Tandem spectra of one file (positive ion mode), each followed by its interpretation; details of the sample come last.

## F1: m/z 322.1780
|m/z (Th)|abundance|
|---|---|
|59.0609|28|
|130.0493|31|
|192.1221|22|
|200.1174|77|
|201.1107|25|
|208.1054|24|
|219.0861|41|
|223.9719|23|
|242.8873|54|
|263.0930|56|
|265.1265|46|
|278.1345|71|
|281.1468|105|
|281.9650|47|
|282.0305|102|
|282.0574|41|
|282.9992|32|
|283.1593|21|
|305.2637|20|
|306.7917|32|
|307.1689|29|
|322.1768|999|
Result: Low-mass fragments fit 130.0493 C5H8NO3+, 59.0609 C2H7N2+. No confident formula. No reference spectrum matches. Eluted at 13.1 min.

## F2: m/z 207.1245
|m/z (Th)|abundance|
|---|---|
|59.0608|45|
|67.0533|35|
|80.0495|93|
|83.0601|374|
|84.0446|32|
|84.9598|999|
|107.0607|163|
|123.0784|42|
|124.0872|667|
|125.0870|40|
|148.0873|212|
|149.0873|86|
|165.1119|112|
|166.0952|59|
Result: Composition C10H15N4O+; not identified further. Eluted at 13.3 min.

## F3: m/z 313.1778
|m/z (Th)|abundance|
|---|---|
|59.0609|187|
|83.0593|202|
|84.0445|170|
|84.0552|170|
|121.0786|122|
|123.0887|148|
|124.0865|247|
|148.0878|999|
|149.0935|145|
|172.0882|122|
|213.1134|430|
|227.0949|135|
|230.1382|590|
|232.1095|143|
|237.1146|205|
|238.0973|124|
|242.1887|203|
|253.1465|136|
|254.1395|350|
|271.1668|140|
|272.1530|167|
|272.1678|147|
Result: Losses from the precursor: C2H2O to 271.1668. Tentative composition C16H21N6O+. Another ion of the same compound would help confirm this. Eluted at 12.9 min.

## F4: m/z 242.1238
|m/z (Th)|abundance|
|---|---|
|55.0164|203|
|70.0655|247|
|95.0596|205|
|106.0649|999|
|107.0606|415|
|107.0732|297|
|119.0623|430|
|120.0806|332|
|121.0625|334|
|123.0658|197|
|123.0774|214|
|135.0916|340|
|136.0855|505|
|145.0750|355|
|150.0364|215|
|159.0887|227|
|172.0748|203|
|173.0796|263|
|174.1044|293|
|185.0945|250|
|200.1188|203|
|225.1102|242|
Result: Low-mass fragments fit 107.0606 C6H7N2+. No confident formula. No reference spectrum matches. Eluted at 13.1 min.

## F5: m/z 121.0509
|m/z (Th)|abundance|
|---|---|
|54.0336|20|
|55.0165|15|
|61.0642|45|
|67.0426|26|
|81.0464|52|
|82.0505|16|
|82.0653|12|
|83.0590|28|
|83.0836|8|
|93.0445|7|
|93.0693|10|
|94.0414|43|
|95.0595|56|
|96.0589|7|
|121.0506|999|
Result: Tentative composition C5H5N4+. Eluted at 13.4 min.

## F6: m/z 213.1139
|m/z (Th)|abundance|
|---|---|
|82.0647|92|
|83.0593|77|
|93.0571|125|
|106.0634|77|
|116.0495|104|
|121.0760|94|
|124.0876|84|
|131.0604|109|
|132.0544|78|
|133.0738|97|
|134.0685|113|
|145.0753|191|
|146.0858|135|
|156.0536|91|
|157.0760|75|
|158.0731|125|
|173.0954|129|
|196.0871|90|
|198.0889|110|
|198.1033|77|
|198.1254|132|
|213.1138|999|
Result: Losses from the precursor: NH3 to 196.0871. Tentative composition C12H13N4+. Eluted at 13.4 min.

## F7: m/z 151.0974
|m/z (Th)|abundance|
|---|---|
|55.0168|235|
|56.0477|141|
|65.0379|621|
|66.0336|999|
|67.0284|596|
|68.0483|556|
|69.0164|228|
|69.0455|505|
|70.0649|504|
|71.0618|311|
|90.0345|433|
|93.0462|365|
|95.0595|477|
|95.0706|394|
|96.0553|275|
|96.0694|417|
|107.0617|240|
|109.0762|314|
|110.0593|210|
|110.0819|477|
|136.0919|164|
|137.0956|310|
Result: Low-mass fragments fit 109.0762 C6H9N2+, 96.0553 C4H6N3+, 70.0649 C4H8N+, 66.0336 C4H4N+. Commonly read as 70.0649 (proline immonium), though other structures fit. No confident formula. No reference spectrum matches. Eluted at 13.2 min.

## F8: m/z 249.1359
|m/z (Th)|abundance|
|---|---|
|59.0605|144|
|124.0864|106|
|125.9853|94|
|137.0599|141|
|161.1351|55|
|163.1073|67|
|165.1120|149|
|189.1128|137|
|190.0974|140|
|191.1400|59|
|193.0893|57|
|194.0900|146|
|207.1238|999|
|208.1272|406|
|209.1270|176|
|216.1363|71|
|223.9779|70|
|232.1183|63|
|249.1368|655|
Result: Losses from the precursor: C2H2O to 207.1238. Low-mass fragments fit 124.0864 C6H10N3+, 59.0605 C2H7N2+. No confident formula. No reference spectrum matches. Eluted at 13.1 min.

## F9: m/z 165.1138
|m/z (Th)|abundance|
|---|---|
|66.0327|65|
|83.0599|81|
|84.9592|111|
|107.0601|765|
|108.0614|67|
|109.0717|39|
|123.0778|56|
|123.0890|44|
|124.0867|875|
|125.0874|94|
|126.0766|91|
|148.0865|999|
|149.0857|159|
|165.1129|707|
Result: Losses from the precursor: NH3 to 148.0865. Composition C8H13N4+; not identified further. A better scan would help confirm this. Eluted at 13.3 min.

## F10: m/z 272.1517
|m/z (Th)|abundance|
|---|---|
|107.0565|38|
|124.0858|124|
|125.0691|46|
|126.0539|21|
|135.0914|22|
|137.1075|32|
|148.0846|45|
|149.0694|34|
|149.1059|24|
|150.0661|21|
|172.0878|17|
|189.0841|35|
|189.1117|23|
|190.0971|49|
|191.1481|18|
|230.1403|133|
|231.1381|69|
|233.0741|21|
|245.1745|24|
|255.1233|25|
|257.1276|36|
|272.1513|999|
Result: Losses from the precursor: C2H2O to 230.1403. Low-mass fragments fit 137.1075 C8H13N2+, 135.0914 C8H11N2+. No confident formula. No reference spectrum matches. Eluted at 13.3 min.

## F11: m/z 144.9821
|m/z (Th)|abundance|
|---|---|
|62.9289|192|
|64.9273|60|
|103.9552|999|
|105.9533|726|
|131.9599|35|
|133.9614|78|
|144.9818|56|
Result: Likely inorganic or metal-containing ion. Eluted at 12.9 min.

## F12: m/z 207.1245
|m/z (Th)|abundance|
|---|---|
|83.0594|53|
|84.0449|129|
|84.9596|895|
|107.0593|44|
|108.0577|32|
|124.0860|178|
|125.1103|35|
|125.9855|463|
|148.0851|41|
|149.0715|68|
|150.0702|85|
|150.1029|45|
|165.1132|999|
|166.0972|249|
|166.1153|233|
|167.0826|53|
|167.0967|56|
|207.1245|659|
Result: Losses from the precursor: C2H2O to 165.1132. Tentative composition C10H15N4O+. A better scan would help confirm this. Eluted at 13.3 min.

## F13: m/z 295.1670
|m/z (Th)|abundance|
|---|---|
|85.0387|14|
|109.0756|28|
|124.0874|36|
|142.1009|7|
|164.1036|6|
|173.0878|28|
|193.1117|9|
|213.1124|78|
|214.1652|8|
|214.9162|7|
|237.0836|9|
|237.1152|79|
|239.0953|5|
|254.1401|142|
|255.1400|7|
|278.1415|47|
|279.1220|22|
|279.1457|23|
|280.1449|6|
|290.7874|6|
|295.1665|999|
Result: Tentative composition C16H19N6+. Eluted at 13.1 min.

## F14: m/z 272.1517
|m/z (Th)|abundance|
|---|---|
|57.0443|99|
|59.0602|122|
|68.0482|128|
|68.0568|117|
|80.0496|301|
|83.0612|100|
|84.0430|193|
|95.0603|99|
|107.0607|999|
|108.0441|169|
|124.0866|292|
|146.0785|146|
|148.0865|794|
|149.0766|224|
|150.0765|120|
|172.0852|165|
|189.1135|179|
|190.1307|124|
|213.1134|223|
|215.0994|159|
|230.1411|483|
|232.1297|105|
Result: Losses from the precursor: C2H2O to 230.1411. Low-mass fragments fit 148.0865 C8H10N3+, 124.0866 C6H10N3+, 108.0441 C6H6NO+, 107.0607 C6H7N2+, 95.0603 C5H7N2+, 80.0496 C5H6N+, 59.0602 C2H7N2+, 57.0443 C2H5N2+. Tentative formulas, best first: C14H18N5O+ (score 0.65, explains 61%). Top candidate: [M+H]+ of C14H17N5O. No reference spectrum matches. Eluted at 13.3 min.

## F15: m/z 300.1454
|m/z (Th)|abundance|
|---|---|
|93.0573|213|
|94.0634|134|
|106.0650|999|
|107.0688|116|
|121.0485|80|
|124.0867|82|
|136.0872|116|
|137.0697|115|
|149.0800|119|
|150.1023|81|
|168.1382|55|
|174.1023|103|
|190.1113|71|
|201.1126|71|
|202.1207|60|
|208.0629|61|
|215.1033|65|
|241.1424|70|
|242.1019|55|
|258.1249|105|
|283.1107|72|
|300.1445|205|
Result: Low-mass fragments fit 168.1382 C10H18NO+, 106.0650 C7H8N+. Tentative formulas, best first: C14H22NO6+ (score 0.60, explains 33%). Top candidate: [M+H]+ of C14H21NO6. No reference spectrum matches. Eluted at 13.0 min.

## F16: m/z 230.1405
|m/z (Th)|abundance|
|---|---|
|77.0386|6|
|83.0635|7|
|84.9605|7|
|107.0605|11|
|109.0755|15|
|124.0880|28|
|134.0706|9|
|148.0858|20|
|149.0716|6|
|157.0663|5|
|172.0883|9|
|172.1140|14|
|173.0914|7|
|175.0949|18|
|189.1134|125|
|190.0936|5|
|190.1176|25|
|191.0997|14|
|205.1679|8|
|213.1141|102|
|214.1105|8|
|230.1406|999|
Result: Losses from the precursor: NH3 to 213.1141. Tentative composition C12H16N5+. Eluted at 13.2 min.

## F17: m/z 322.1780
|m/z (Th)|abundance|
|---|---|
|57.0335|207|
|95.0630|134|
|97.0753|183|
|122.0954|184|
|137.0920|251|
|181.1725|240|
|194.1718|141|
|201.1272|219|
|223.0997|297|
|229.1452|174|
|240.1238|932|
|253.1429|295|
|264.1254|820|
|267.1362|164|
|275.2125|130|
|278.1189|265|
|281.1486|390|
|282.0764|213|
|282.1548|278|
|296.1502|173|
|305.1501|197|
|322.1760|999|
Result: Losses from the precursor: NH3 to 305.1501. Tentative composition C17H20N7+. Eluted at 13.1 min.

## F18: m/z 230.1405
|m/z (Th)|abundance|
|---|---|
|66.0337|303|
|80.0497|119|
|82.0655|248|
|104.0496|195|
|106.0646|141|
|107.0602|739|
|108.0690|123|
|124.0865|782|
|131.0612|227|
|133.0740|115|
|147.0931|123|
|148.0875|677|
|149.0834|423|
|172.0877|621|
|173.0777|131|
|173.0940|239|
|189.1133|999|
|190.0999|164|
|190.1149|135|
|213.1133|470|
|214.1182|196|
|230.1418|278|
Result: Losses from the precursor: NH3 to 213.1133. Tentative composition C12H16N5+. Eluted at 13.2 min.

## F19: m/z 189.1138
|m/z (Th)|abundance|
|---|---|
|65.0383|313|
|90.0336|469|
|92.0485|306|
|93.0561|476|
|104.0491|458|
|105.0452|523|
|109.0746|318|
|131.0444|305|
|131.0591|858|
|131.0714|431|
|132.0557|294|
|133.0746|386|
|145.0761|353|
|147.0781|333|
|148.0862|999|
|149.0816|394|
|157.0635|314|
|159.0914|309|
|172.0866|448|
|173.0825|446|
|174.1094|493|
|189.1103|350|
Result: Losses from the precursor: NH3 to 172.0866. Tentative composition C10H13N4+. Eluted at 13.0 min.

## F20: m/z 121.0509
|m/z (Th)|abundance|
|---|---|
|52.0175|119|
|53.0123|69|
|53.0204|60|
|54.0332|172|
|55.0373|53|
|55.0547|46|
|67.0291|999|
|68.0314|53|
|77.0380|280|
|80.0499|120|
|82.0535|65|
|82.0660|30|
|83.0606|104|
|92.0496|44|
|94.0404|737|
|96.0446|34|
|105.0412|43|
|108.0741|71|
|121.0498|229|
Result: Losses from the precursor: HCN to 94.0404. C5H5N4+; most likely C5H4N4 as [M+H]+. No structure assigned. A better scan would help confirm this. Eluted at 13.4 min.
Candidates for C5H4N4 [M+H]+, with the chance of each: Purine, c1ncc2nc[nH]c2n1, p=0.24 | 2H-imidazo[4,5-b]pyrazine, c1cnc2c(n1)=NCN=2, p=0.03 | 1H-pyrrolo[2,3-d]imidazol-5-imine, N=C1C=c2[nH]cnc2=N1, p=0.03 | other, p=0.70

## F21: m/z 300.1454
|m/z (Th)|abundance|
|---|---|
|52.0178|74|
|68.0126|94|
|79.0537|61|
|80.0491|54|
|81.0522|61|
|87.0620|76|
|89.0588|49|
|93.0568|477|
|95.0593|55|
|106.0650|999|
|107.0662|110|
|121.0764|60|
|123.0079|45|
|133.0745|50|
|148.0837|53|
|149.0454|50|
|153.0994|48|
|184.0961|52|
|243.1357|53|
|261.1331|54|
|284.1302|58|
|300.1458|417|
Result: Low-mass fragments fit 106.0650 C7H8N+, 80.0491 C5H6N+, 79.0537 C6H7+, 68.0126 C3H2NO+, 52.0178 C3H2N+. Tentative formulas, best first: C14H22NO6+ (score 0.70, explains 52%). Top candidate: [M+H]+ of C14H21NO6. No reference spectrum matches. Eluted at 13.0 min.

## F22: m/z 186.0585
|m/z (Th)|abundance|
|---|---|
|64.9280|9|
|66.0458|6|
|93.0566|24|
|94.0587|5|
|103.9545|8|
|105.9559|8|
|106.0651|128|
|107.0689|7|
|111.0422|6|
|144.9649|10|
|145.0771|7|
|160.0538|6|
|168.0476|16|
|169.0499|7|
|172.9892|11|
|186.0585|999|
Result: Losses from the precursor: H2O to 168.0476. C8H12NO2S+; most likely C8H11NO2S as [M+H]+. No structure assigned. Class: Pyridines and derivatives. A better scan would help confirm this. Eluted at 13.1 min.

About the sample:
Source: Mus musculus
Sample metadata: material: gastric antrum isolated glands; method: lipidomics CSH positive MS/MS
Project: Metabolomics Workbench ST000354 - GNPS - Metabolite comparison of mouse gastric tissue and glands
